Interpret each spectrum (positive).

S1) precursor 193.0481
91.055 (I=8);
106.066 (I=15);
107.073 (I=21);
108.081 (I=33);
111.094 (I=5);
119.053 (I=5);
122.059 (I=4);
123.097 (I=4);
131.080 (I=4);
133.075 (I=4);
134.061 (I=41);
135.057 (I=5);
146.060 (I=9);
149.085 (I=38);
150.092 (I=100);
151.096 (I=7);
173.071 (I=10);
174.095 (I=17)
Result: Tentative composition C10H9O4+. A better scan would help confirm this. Much of the strong signal is not assigned to this ion. Retention 2.4 min.

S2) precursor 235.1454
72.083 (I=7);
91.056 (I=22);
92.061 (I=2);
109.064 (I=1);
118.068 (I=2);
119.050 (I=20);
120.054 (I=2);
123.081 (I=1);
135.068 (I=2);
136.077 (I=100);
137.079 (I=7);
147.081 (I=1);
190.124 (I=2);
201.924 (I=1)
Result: C13H19N2O2+; most likely C13H18N2O2 as [M+H]+. No structure assigned. Likely class: Carboxylic acids and derivatives. Retention 1.0 min.
Ranked candidates for C13H18N2O2 [M+H]+: 2-amino-3-(4-hydroxyphenyl)-1-pyrrolidin-1-ylpropan-1-one, NC(Cc1ccc(O)cc1)C(=O)N1CCCC1 0.06; CC1(NC(=O)C(N)Cc2ccc(O)cc2)CC1 0.05; not listed 0.89
Assigned peaks: 91.056 C7H7+; 119.050 C8H7O+; 136.077 C8H10NO+

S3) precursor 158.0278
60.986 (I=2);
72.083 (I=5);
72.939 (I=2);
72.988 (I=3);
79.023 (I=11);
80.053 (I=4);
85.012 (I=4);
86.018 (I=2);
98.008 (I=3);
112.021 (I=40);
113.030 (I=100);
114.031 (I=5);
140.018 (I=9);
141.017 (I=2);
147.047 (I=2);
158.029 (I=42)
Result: [M+H]+ of C6H7NO2S, probably Cc1ncsc1CC(=O)O. Retention 0.6 min.
Ranked candidates for C6H7NO2S [M+H]+: Cc1ncsc1CC(=O)O 0.73; not listed 0.27
Assigned peaks: 112.021 C5H6NS+; 140.018 C6H6NOS+; 158.029 C6H8NO2S+ precursor

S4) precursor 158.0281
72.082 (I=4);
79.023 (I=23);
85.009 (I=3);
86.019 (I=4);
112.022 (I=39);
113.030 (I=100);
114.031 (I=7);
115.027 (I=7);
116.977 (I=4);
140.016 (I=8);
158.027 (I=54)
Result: [M+H]+ of C6H7NO2S, probably Cc1ncsc1CC(=O)O. Retention 0.5 min.
Ranked candidates for C6H7NO2S [M+H]+: Cc1ncsc1CC(=O)O 0.73; not listed 0.27
Assigned peaks: 112.022 C5H6NS+; 140.016 C6H6NOS+; 158.027 C6H8NO2S+ precursor

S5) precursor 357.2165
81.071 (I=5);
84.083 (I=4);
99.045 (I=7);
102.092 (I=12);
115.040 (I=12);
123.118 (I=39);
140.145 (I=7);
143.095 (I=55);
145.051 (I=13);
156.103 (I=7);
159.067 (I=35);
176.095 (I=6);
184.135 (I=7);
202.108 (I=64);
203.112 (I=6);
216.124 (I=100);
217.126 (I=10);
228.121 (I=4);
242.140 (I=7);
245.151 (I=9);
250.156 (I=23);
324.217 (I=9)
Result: Likely magnesium adduct ion: MgC17H34N2O2Cl+. Retention 2.9 min.

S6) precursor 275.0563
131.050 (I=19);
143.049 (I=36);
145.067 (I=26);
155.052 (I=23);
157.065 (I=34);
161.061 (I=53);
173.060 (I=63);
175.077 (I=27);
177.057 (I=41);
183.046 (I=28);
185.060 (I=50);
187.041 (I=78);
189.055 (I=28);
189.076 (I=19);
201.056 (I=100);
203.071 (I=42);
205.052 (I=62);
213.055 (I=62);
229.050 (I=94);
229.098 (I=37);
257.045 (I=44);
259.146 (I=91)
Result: C14H11O6+; most likely C14H10O6 as [M+H]+. No structure assigned. Retention 3.0 min.
Assigned peaks: 131.050 C9H7O+; 143.049 C10H7O+; 145.067 C10H9O+; 155.052 C11H7O+; 157.065 C11H9O+; 161.061 C10H9O2+; 173.060 C11H9O2+; 175.077 C11H11O2+; 177.057 C10H9O3+; 183.046 C12H7O2+; 185.060 C12H9O2+; 187.041 C11H7O3+; 189.055 C11H9O3+; 201.056 C12H9O3+; 203.071 C12H11O3+; 205.052 C11H9O4+; 213.055 C13H9O3+; 229.050 C13H9O4+; 257.045 C14H9O5+

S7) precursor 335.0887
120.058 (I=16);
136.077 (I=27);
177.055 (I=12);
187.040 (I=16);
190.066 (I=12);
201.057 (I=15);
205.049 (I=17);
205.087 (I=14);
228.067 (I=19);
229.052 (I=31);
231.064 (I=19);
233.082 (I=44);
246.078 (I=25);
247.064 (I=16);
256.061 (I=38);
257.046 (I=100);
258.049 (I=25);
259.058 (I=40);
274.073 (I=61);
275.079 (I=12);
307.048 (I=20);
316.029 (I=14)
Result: Reads as metal adduct ion. Retention 2.8 min.

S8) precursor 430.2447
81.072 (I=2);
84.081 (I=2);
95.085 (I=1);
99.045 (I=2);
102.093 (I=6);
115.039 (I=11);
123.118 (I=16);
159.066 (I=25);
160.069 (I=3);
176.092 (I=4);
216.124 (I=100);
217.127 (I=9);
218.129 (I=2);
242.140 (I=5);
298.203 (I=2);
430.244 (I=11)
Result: [M+H]+ of C21H35NO8, probably COC(=O)CCC(=O)OCCN1C(C)(C)CC(OC(=O)CCC(=O)OC)CC1(C)C. Retention 2.9 min.
Ranked candidates for C21H35NO8 [M+H]+: COC(=O)CCC(=O)OCCN1C(C)(C)CC(OC(=O)CCC(=O)OC)CC1(C)C 0.78; not listed 0.22
Assigned peaks: 102.093 C5H12NO+; 115.039 C5H7O3+ (piece *C(=O)CCC(=O)OC); 123.118 C9H15+; 159.066 C7H11O4+ (piece *CCOC(=O)CCC(=O)OC); 216.124 C10H18NO4+; 242.140 C12H20NO4+; 430.244 C21H36NO8+ precursor

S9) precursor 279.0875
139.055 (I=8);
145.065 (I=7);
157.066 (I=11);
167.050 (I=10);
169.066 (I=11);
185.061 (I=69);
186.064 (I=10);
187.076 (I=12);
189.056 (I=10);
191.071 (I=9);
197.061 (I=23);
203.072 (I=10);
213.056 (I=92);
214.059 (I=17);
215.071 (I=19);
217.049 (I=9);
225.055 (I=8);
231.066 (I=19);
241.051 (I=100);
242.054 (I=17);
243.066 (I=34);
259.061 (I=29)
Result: C14H15O6+; most likely C14H14O6 as [M+H]+. No structure assigned. Retention 2.8 min.
Assigned peaks: 139.055 C11H7+; 145.065 C10H9O+; 157.066 C11H9O+; 167.050 C12H7O+; 169.066 C12H9O+; 185.061 C12H9O2+; 187.076 C12H11O2+; 189.056 C11H9O3+; 191.071 C11H11O3+; 197.061 C13H9O2+; 203.072 C12H11O3+; 213.056 C13H9O3+; 215.071 C13H11O3+; 217.049 C12H9O4+; 225.055 C14H9O3+; 231.066 C13H11O4+; 243.066 C14H11O4+

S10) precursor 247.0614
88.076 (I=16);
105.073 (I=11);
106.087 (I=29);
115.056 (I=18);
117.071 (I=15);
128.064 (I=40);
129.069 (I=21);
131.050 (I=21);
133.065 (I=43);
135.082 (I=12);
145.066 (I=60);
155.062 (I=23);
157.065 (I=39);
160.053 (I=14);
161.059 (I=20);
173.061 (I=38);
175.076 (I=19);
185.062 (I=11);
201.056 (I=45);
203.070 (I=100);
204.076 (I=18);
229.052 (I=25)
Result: C13H11O5+; most likely C13H10O5 as [M+H]+. No structure assigned. Retention 2.4 min.
Assigned peaks: 115.056 C9H7+; 117.071 C9H9+; 131.050 C9H7O+; 133.065 C9H9O+; 145.066 C10H9O+; 157.065 C11H9O+; 173.061 C11H9O2+; 175.076 C11H11O2+; 185.062 C12H9O2+; 201.056 C12H9O3+; 203.070 C12H11O3+; 229.052 C13H9O4+

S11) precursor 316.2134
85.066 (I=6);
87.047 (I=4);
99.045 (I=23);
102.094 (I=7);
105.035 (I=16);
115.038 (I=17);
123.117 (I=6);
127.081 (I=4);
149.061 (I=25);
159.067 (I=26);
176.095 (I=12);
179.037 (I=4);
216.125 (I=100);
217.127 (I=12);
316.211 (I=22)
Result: Tentatively COC(=O)CCC(=O)OCCN1C(C)(C)CC(O)CC1(C)C (C16H29NO5, [M+H]+). Retention 1.5 min.
Ranked candidates for C16H29NO5 [M+H]+: COC(=O)CCC(=O)OCCN1C(C)(C)CC(O)CC1(C)C 0.52; C=C(CC(=O)OC)OOCCN1C(C)(C)CC(O)CC1(C)C 0.06; COC(=O)CCC(=O)OCCN1C(C)(C)CCC(O)C1(C)C 0.03; not listed 0.39
Assigned peaks: 85.066 C5H9O+; 99.045 C5H7O2+; 105.035 C7H5O+; 115.038 C5H7O3+; 123.117 C9H15+; 149.061 C9H9O2+; 159.067 C7H11O4+; 176.095 C7H14NO4+; 216.125 C10H18NO4+; 316.211 C16H30NO5+ precursor

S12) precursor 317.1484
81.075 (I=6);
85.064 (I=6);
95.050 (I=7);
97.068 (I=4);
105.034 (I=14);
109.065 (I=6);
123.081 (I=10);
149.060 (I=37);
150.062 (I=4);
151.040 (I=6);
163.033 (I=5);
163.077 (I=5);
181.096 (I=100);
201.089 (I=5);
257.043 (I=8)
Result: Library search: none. Formula candidates: C17H21N2O4+ (76% of fragment height); C10H26N2O7P+ (85% of fragment height). Retention 2.6 min.

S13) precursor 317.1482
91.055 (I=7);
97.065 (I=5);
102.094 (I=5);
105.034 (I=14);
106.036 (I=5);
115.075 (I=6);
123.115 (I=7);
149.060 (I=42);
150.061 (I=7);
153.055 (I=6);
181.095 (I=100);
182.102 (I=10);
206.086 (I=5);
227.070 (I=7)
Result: Tentative composition C17H21N2O4+. The call may need more than this one scan. Much of the strong signal is not assigned to this ion. Retention 2.4 min.

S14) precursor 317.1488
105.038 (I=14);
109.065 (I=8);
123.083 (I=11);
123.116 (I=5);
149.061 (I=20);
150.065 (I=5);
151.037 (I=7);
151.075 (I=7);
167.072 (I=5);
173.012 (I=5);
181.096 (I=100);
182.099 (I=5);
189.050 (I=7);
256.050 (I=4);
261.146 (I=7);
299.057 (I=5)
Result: Tentative composition C17H21N2O4+. The call may need more than this one scan. Retention 2.6 min.

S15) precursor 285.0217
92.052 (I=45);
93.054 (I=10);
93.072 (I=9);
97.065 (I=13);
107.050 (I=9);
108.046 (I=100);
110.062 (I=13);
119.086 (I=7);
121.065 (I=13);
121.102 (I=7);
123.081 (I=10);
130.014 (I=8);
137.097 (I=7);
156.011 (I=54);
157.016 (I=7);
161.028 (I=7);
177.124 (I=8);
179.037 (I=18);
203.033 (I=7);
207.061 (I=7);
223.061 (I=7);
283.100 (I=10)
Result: Tentatively Sulfachloropyridazine, Nc1ccc(S(=O)(=O)Nc2ccc(Cl)nn2)cc1 (C10H9ClN4O2S, [M+H]+). Retention 2.8 min.
Ranked candidates for C10H9ClN4O2S [M+H]+: Sulfachloropyridazine, Nc1ccc(S(=O)(=O)Nc2ccc(Cl)nn2)cc1 0.62; Sulfaclozine, Nc1ccc(S(=O)(=O)Nc2cncc(Cl)n2)cc1 0.16; sulfachlorpyrazine, Nc1ccc(S(=O)(=O)Nc2cnc(Cl)cn2)cc1 0.04; not listed 0.18
Assigned peaks: 93.072 C7H9+; 97.065 C6H9O+; 107.050 C7H7O+; 108.046 C6H6NO+; 110.062 C6H8NO+; 121.065 C8H9O+; 203.033 C6H8ClN4O2+

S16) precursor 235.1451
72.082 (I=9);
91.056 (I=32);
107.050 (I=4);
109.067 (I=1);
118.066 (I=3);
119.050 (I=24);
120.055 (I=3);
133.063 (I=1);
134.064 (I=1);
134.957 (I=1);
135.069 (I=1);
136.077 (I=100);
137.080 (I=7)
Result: C13H19N2O2+; most likely C13H18N2O2 as [M+H]+. No structure assigned. Retention 1.1 min.
Ranked candidates for C13H18N2O2 [M+H]+: 2-amino-3-(4-hydroxyphenyl)-1-pyrrolidin-1-ylpropan-1-one, NC(Cc1ccc(O)cc1)C(=O)N1CCCC1 0.06; CC1(NC(=O)C(N)Cc2ccc(O)cc2)CC1 0.05; not listed 0.89
Assigned peaks: 72.082 C4H10N+; 91.056 C7H7+; 119.050 C8H7O+; 136.077 C8H10NO+

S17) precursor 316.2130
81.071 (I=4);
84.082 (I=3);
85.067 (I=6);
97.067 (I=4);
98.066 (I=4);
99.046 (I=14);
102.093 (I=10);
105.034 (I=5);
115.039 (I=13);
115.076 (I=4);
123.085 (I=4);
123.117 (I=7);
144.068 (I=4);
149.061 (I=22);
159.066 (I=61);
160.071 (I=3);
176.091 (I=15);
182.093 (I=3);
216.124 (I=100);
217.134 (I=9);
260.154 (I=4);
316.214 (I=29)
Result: Tentatively COC(=O)CCC(=O)OCCN1C(C)(C)CC(O)CC1(C)C (C16H29NO5, [M+H]+). Retention 1.5 min.
Ranked candidates for C16H29NO5 [M+H]+: COC(=O)CCC(=O)OCCN1C(C)(C)CC(O)CC1(C)C 0.53; C=C(CC(=O)OC)OOCCN1C(C)(C)CC(O)CC1(C)C 0.06; COC(=O)CCC(=O)OCCN1C(C)(C)CCC(O)C1(C)C 0.03; not listed 0.38
Assigned peaks: 85.067 C5H9O+; 99.046 C5H7O2+; 102.093 C5H12NO+; 105.034 C7H5O+; 115.039 C5H7O3+; 123.117 C9H15+; 149.061 C9H9O2+; 159.066 C7H11O4+; 216.124 C10H18NO4+; 260.154 C12H22NO5+; 316.214 C16H30NO5+ precursor

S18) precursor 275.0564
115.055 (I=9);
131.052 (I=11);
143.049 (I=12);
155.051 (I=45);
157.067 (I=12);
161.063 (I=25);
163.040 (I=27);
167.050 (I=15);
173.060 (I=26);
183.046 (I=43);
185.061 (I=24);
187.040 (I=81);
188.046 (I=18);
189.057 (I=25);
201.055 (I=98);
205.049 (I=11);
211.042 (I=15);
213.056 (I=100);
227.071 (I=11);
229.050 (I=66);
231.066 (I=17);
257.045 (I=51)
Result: C14H11O6+; most likely C14H10O6 as [M+H]+. No structure assigned. Retention 3.0 min.
Assigned peaks: 115.055 C9H7+; 131.052 C9H7O+; 143.049 C10H7O+; 155.051 C11H7O+; 157.067 C11H9O+; 163.040 C9H7O3+; 167.050 C12H7O+; 173.060 C11H9O2+; 183.046 C12H7O2+; 185.061 C12H9O2+; 187.040 C11H7O3+; 189.057 C11H9O3+; 201.055 C12H9O3+; 205.049 C11H9O4+; 211.042 C13H7O3+; 213.056 C13H9O3+; 229.050 C13H9O4+; 231.066 C13H11O4+; 257.045 C14H9O5+

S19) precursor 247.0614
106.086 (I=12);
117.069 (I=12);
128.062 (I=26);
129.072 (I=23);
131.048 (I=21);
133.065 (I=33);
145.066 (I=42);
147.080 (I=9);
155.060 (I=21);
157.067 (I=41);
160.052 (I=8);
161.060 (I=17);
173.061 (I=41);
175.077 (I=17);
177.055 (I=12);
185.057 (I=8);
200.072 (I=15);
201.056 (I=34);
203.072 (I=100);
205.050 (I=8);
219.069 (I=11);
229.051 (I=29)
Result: C13H11O5+; most likely C13H10O5 as [M+H]+. No structure assigned. Retention 2.4 min.
Assigned peaks: 129.072 C10H9+; 131.048 C9H7O+; 133.065 C9H9O+; 145.066 C10H9O+; 147.080 C10H11O+; 157.067 C11H9O+; 161.060 C10H9O2+; 173.061 C11H9O2+; 175.077 C11H11O2+; 177.055 C10H9O3+; 201.056 C12H9O3+; 203.072 C12H11O3+; 205.050 C11H9O4+; 219.069 C12H11O4+; 229.051 C13H9O4+

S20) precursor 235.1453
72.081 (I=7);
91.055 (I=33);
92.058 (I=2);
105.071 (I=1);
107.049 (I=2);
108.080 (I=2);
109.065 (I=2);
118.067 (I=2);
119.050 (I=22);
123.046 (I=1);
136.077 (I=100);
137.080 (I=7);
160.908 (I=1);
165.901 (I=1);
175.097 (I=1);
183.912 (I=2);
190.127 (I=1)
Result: C13H19N2O2+; most likely C13H18N2O2 as [M+H]+. No structure assigned. Likely class: Carboxylic acids and derivatives. Retention 1.0 min.
Ranked candidates for C13H18N2O2 [M+H]+: 2-amino-3-(4-hydroxyphenyl)-1-pyrrolidin-1-ylpropan-1-one, NC(Cc1ccc(O)cc1)C(=O)N1CCCC1 0.06; CC1(NC(=O)C(N)Cc2ccc(O)cc2)CC1 0.05; not listed 0.89
Assigned peaks: 72.081 C4H10N+; 91.055 C7H7+; 119.050 C8H7O+; 136.077 C8H10NO+

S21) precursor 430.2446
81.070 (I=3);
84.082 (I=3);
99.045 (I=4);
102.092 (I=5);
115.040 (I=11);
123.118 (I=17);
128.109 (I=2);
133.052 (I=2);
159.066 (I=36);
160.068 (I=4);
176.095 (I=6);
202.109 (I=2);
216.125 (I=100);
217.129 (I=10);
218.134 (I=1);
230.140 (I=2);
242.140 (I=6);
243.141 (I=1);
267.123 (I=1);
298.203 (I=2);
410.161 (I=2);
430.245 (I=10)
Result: [M+H]+ of C21H35NO8, probably COC(=O)CCC(=O)OCCN1C(C)(C)CC(OC(=O)CCC(=O)OC)CC1(C)C. Likely class: Carboxylic acids and derivatives. Retention 2.9 min.
Ranked candidates for C21H35NO8 [M+H]+: COC(=O)CCC(=O)OCCN1C(C)(C)CC(OC(=O)CCC(=O)OC)CC1(C)C 0.78; not listed 0.22
Assigned peaks: 102.092 C5H12NO+; 115.040 C5H7O3+ (piece *C(=O)CCC(=O)OC); 123.118 C9H15+; 159.066 C7H11O4+ (piece *CCOC(=O)CCC(=O)OC); 176.095 C7H14NO4+; 216.125 C10H18NO4+; 242.140 C12H20NO4+; 430.245 C21H36NO8+ precursor

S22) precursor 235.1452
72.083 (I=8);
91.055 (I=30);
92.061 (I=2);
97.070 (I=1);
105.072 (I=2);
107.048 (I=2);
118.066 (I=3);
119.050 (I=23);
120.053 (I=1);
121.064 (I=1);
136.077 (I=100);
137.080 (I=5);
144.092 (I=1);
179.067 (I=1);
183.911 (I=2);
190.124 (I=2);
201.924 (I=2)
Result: C13H19N2O2+; most likely C13H18N2O2 as [M+H]+. No structure assigned. Likely class: Carboxylic acids and derivatives. Retention 1.0 min.
Ranked candidates for C13H18N2O2 [M+H]+: 2-amino-3-(4-hydroxyphenyl)-1-pyrrolidin-1-ylpropan-1-one, NC(Cc1ccc(O)cc1)C(=O)N1CCCC1 0.06; CC1(NC(=O)C(N)Cc2ccc(O)cc2)CC1 0.05; not listed 0.89
Assigned peaks: 72.083 C4H10N+; 91.055 C7H7+; 119.050 C8H7O+; 136.077 C8H10NO+

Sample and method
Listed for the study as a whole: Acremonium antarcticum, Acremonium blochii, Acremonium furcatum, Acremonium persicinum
Instrument: impact HD
Preparation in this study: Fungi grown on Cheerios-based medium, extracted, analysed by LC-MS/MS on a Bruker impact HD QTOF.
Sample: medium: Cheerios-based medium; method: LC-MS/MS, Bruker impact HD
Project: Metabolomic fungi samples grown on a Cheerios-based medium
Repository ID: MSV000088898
